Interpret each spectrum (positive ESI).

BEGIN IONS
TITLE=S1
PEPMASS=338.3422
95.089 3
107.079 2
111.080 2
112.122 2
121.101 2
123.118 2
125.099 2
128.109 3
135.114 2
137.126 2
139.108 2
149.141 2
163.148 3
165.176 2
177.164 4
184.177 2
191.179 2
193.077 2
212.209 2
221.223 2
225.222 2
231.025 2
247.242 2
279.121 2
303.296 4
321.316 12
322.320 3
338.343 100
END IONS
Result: Likely the lipid FA 22:1 amide (C22H43NO, [M+H]+). Observed at 8.4 min.

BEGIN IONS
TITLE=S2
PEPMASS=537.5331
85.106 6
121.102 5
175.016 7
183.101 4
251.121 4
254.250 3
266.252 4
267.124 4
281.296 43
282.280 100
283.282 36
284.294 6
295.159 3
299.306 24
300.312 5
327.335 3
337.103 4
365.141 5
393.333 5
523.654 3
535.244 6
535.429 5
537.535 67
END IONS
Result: [M+H]+ of C34H68N2O2; a weak lead is N-[2-(hexadecanoylamino)ethyl]hexadecanamide, CCCCCCCCCCCCCCCC(=O)NCCNC(=O)CCCCCCCCCCCCCCC or something close to it. This scan alone may not settle the call. Estimated probability 0.70. Observed at 8.4 min.
Structure candidates for C34H68N2O2 [M+H]+, most likely first: N-[2-(hexadecanoylamino)ethyl]hexadecanamide, CCCCCCCCCCCCCCCC(=O)NCCNC(=O)CCCCCCCCCCCCCCC, p=70% | other, p=30%
Annotated peaks: 281.296: C18H37N2+ | 282.280: C18H36NO+ | 284.294: C18H38NO+ | 299.306: C18H39N2O+ | 537.535: C34H69N2O2+ precursor

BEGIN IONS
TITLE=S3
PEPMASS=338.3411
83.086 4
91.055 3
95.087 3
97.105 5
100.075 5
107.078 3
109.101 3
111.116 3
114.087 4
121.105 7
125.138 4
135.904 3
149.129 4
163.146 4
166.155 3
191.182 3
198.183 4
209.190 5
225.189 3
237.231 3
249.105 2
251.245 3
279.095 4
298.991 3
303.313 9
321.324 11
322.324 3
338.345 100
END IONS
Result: Low-mass fragments fit 111.116 C8H15+, 109.101 C8H13+, 91.055 C7H7+, 83.086 C6H11+. Possible markers: 91.055 (benzyl or tropylium). No formula scored well. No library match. Observed at 8.5 min.

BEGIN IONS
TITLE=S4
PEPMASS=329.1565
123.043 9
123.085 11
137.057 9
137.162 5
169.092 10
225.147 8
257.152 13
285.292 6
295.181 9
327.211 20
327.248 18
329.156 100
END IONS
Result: Ion formula probably C15H22N4NaO3+. Observed at 8.5 min.

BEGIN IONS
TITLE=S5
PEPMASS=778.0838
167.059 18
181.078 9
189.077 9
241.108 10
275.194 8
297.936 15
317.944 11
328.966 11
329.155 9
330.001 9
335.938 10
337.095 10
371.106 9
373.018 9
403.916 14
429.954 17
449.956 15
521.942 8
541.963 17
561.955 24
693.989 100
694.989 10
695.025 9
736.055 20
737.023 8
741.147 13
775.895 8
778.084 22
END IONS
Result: No formula scored well. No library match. Observed at 8.6 min.

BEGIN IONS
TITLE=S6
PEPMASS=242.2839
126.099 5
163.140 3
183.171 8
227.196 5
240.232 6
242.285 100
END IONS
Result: Ion formula C16H36N+; adduct and structure open. Observed at 8.6 min.

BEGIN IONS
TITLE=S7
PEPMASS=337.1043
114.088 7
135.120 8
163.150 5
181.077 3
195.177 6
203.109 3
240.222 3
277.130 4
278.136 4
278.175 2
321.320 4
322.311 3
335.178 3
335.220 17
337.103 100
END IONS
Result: Ion formula probably C18H18NaO5+. This scan alone may not settle the call. Observed at 8.7 min.

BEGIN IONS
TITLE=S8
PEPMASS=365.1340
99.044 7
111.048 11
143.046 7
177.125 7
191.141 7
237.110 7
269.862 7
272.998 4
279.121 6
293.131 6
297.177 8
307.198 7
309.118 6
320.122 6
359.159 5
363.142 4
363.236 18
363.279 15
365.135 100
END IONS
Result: Ion formula probably C20H22NaO5+. Another ion of the same compound would help confirm this. Observed at 8.7 min.

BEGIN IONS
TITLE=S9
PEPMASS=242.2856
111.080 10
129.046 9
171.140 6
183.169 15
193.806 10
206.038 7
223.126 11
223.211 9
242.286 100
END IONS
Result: Ion formula C16H36N+; adduct and structure open. This scan alone may not settle the call. Observed at 8.7 min.

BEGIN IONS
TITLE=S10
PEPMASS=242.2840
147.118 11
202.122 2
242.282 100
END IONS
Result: Ion formula probably C16H36N+. This scan alone may not settle the call. Observed at 8.8 min.

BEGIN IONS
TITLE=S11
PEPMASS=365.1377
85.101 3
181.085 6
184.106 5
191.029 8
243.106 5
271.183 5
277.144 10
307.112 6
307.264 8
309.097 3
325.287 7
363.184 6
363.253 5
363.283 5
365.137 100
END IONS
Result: Ion formula probably C20H22NaO5+. Another ion of the same compound would help confirm this. Observed at 8.8 min.

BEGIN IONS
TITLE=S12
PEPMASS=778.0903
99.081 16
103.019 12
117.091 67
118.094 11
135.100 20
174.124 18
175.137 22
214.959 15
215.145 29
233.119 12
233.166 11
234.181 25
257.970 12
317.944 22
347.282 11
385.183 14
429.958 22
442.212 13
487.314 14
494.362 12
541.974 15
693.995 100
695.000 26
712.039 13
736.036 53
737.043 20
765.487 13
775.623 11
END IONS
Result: Low-mass fragments fit 135.100 C6H15O3+, 99.081 C6H11O+. No formula scored well. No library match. Observed at 8.8 min.

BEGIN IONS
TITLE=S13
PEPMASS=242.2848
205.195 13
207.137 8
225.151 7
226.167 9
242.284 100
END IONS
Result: Ion formula probably C16H36N+. Observed at 8.8 min.

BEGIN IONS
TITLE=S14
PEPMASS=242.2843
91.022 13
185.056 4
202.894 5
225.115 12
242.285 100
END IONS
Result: Ion formula C16H36N+; adduct and structure open. Observed at 8.9 min.

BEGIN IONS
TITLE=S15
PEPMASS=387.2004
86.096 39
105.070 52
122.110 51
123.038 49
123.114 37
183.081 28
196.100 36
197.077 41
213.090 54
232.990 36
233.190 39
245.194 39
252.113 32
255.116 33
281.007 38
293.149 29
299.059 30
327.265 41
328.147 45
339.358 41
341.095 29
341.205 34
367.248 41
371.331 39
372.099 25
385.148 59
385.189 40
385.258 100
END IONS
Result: Low-mass fragments fit 105.070 C8H9+, 86.096 C5H12N+. Possible markers: 86.096 (leucine or isoleucine immonium). No formula scored well. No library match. Observed at 9.2 min.

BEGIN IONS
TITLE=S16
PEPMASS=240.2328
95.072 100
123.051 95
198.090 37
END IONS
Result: Ion formula probably C15H30NO+. This scan alone may not settle the call. Observed at 9.2 min.

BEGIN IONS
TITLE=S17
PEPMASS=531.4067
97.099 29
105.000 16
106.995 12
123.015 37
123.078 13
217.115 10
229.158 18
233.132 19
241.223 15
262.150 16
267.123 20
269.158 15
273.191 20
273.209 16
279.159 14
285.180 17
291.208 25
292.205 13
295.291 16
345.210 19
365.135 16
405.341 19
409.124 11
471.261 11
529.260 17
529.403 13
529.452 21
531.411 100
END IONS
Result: Ion formula probably C30H59O5S+. Observed at 9.3 min.

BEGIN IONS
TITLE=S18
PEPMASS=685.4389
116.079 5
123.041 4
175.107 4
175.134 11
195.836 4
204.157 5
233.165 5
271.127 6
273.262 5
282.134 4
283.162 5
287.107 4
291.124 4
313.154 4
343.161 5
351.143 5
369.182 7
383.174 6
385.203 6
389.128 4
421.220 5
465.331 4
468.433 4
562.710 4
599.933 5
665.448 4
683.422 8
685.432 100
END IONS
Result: Ion formula probably C42H63NaO4P+. Another ion of the same compound would help confirm this. Observed at 9.3 min.

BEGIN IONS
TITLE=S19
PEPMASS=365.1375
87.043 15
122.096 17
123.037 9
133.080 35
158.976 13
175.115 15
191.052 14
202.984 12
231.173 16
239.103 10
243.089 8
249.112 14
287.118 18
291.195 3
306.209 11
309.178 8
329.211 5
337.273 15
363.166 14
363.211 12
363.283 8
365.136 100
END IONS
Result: Ion formula probably C20H22NaO5+. Another ion of the same compound would help confirm this. Some main peaks are unassigned, so the spectrum may be mixed. Observed at 9.4 min.

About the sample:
MS platform: maXis
Run type: blank
Dataset: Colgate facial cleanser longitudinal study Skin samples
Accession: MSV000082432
